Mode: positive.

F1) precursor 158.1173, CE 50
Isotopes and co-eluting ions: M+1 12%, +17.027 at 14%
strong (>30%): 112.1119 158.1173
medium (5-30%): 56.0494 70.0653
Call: C8H16NO2+; most likely C8H15NO2 as [M+H]+. No structure assigned. Likely class: Carboxylic acids and derivatives. Retention time: 1075 s.
Possible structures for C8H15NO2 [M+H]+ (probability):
- 0.10 3-ethyl-3-methylpyrrolidine-2-carboxylic acid, CCC1(C)CCNC1C(=O)O
- 0.90 something else
Assigned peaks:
- 56.0494: C3H6N+
- 70.0653: C4H8N+ loss of C4H8O2
- 112.1119: C7H14N+ loss of CH2O2
- 158.1173: C8H16NO2+ (precursor)

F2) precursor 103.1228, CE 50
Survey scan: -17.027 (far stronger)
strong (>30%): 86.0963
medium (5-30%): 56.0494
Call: C5H15N2+; most likely C5H14N2 as [M+H]+. No structure assigned. Likely class: Organonitrogen compounds. Retention time: 1074 s.
Possible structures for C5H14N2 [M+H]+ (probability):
- 0.23 Dimethylaminopropylamine, CN(C)CCCN
- 0.10 Cadaverine, NCCCCCN
- 0.67 something else
Assigned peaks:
- 56.0494: C3H6N+ loss of C2H9N
- 86.0963: C5H12N+ loss of NH3

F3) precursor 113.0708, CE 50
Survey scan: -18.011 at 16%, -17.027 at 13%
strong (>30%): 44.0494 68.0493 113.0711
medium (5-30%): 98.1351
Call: C5H9N2O+; most likely C5H8N2O as [M+H]+. No structure assigned. Retention time: 1076 s.
Assigned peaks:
- 44.0494: C2H6N+ loss of C3H3NO
- 68.0493: C4H6N+ loss of CH3NO
- 113.0711: C5H9N2O+ (precursor)

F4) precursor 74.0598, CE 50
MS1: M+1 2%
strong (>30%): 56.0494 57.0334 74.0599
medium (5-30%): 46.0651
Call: C3H8NO+; most likely C3H7NO as [M+H]+. No structure assigned. Retention time: 1074 s.
Possible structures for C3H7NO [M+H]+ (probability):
- 0.39 Aminoacetone, CC(=O)CN
- 0.09 Propanamide, CCC(N)=O
- 0.03 2-aminoprop-2-en-1-ol, C=C(N)CO
- 0.49 something else
Assigned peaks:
- 46.0651: C2H8N+ loss of CO
- 56.0494: C3H6N+ loss of H2O
- 57.0334: C3H5O+ loss of NH3
- 74.0599: C3H8NO+ (precursor)

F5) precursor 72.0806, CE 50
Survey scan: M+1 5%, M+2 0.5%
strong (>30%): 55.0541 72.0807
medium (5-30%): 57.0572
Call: The ion is C4H10N+. Possibly formed in the source. Retention time: 1077 s.
Assigned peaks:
- 55.0541: C4H7+ loss of NH3
- 72.0807: C4H10N+ (precursor)

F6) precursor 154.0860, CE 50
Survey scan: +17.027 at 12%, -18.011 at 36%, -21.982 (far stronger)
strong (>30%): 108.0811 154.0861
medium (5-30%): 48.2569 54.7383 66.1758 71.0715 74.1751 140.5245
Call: The ion is C8H12NO2+. This scan alone may not settle the call. Retention time: 1078 s.

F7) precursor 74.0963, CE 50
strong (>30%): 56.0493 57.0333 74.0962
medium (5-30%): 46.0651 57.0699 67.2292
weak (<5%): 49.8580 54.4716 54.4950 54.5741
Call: C4H12N+; most likely C4H11N as [M+H]+. No structure assigned. The spectrum may be mixed. Retention time: 1075 s.

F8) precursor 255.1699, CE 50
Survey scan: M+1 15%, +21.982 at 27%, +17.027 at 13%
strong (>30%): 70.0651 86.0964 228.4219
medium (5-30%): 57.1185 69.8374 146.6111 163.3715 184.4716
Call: Ion formula probably C13H23N2O3+. Some main peaks are unassigned, so the spectrum may be mixed. Retention time: 1074 s.

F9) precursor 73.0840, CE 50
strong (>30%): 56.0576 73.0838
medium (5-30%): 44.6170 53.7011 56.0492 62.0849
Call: The ion is C4H10N+. What was isolated is the M+1 isotope of that ion. Retention time: 1077 s.

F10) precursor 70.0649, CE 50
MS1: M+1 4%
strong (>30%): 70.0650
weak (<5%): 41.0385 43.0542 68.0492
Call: The ion is C4H8N+. Retention time: 1077 s.
Assigned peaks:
- 41.0385: C3H5+ loss of CH3N
- 43.0542: C3H7+ loss of HCN
- 70.0650: C4H8N+ (precursor)

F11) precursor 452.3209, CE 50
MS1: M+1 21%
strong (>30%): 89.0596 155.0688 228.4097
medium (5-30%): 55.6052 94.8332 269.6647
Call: The ion is C22H46NO8+. This scan alone may not settle the call. Some main peaks are unassigned, so the spectrum may be mixed. Retention time: 1076 s.

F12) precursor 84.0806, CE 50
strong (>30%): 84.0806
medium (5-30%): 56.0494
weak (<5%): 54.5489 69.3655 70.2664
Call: The ion is C5H10N+. This scan alone may not settle the call. Retention time: 1075 s.
Possible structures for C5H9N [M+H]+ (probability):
- 0.11 Pentanenitrile, CCCCC#N
- 0.04 2-Methylbutyronitrile, CCC(C)C#N
- 0.85 something else
Assigned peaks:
- 56.0494: C3H6N+ loss of C2H4
- 84.0806: C5H10N+ (precursor)

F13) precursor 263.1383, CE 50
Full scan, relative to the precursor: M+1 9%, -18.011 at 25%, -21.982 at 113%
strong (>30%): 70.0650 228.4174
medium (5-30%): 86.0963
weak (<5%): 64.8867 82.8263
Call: C14H19N2O3+; most likely C14H18N2O3 as [M+H]+. No structure assigned. This scan alone may not settle the call. Retention time: 1077 s.
Possible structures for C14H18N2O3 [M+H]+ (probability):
- 0.24 Prolylyphenylalanine, O=C(O)C(Cc1ccccc1)NC(=O)C1CCCN1
- 0.76 something else
Assigned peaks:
- 70.0650: C4H8N+
- 86.0963: C5H12N+

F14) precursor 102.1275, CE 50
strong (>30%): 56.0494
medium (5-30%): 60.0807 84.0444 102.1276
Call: The ion is C6H16N+. The spectrum may be mixed. Retention time: 1076 s.

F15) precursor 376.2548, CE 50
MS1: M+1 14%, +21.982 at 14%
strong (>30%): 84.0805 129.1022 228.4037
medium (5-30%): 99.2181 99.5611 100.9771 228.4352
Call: C16H34N5O5+; most likely C16H33N5O5 as [M+H]+. No structure assigned. Retention time: 1077 s.
Possible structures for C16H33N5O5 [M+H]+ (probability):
- 0.38 Lys-Lys-Thr, CC(O)C(NC(=O)C(CCCCN)NC(=O)C(N)CCCCN)C(=O)O
- 0.08 lysylthreonyllysine, CC(O)C(NC(=O)C(N)CCCCN)C(=O)NC(CCCCN)C(=O)O
- 0.07 threonyllysyllysine, CC(O)C(N)C(=O)NC(CCCCN)C(=O)NC(CCCCN)C(=O)O
- 0.47 something else
Assigned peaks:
- 84.0805: C5H10N+
- 129.1022: C6H13N2O+

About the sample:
Instrument: Thermo Orbitrap Exploris 240
Run type: pooled QC
This injection: material: Bacterial cells
Title: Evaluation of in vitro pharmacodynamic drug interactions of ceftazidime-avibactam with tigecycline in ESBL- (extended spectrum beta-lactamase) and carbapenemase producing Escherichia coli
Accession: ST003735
